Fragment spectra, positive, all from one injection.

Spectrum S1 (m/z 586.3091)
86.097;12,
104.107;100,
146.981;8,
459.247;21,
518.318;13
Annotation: Low-mass fragments fit 104.107 C5H14NO+, 86.097 C5H12N+. Elutes at 6.2 min.

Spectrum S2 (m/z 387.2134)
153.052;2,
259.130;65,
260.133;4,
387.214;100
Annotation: Ion formula probably C21H32NaO5+. Elutes at 6.2 min.
Peaks: 387.214 = C21H32NaO5+ (precursor) | 259.130 = C14H20NaO3+

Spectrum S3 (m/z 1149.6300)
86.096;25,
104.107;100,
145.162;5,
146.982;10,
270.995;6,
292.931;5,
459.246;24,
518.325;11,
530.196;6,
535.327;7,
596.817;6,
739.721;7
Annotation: Low-mass fragments fit 104.107 C5H14NO+, 86.096 C5H12N+. Elutes at 6.2 min.

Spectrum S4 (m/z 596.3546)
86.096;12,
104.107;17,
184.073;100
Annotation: Likely the lipid PC 20:1;O2 (C28H54NO10P, [M+H]+). Elutes at 6.3 min.
Peaks: 184.073 = C5H15NO4P+ | 104.107 = C5H14NO+ | 86.096 = C5H12N+

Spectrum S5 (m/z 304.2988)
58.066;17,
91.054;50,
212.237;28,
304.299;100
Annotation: [M]+ of C21H38N; probably Benzododecinium, CCCCCCCCCCCC[N+](C)(C)Cc1ccccc1 or a near isomer. Likely class: Benzene and substituted derivatives. Elutes at 6.3 min.
Ranked candidates for C21H38N [M]+: Benzododecinium, CCCCCCCCCCCC[N+](C)(C)Cc1ccccc1, p=0.76 | not listed, p=0.24
Peaks: 304.299 = C21H38N+ (precursor) | 212.237 = C14H30N+ loss of C7H8 | 91.054 = C7H7+ | 58.066 = C3H8N+

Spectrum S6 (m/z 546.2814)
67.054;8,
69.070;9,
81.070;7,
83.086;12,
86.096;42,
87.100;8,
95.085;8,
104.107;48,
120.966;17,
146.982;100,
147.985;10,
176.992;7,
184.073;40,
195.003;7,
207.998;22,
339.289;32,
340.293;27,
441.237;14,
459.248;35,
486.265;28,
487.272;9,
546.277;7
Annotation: Ion formula probably C26H45NO9P+. Elutes at 6.3 min.

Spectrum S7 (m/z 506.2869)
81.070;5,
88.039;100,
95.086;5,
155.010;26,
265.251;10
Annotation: Ion formula probably C24H45NO8P+. This ion alone may not settle the call. Elutes at 6.3 min.
Peaks: 265.251 = C18H33O+ | 155.010 = C3H8O5P+ | 95.086 = C7H11+ | 88.039 = C3H6NO2+ | 81.070 = C6H9+

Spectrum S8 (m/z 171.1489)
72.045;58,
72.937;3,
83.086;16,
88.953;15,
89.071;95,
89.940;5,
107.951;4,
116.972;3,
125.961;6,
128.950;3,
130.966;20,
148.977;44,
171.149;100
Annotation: Tentatively 3-Cyclohexyl-1,1-dimethylurea, CN(C)C(=O)NC1CCCCC1 (C9H18N2O, [M+H]+). Elutes at 6.3 min.
Ranked candidates for C9H18N2O [M+H]+: 3-Cyclohexyl-1,1-dimethylurea, CN(C)C(=O)NC1CCCCC1, p=0.58 | not listed, p=0.42
Peaks: 171.149 = C9H19N2O+ (precursor) | 89.071 = C3H9N2O+ loss of C6H10 | 83.086 = C6H11+ loss of C3H8N2O | 72.045 = C3H6NO+ loss of C6H13N

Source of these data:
Organism or sample type: Mus musculus
Acquired on: Q Exactive
Study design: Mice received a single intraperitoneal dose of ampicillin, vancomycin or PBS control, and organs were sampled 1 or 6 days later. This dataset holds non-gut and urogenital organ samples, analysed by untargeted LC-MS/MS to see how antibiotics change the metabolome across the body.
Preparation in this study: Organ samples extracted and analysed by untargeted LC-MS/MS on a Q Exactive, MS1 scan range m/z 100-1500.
Sex: female
Material: brain
Project: ABX 3D Mouse Plates 22-28
MassIVE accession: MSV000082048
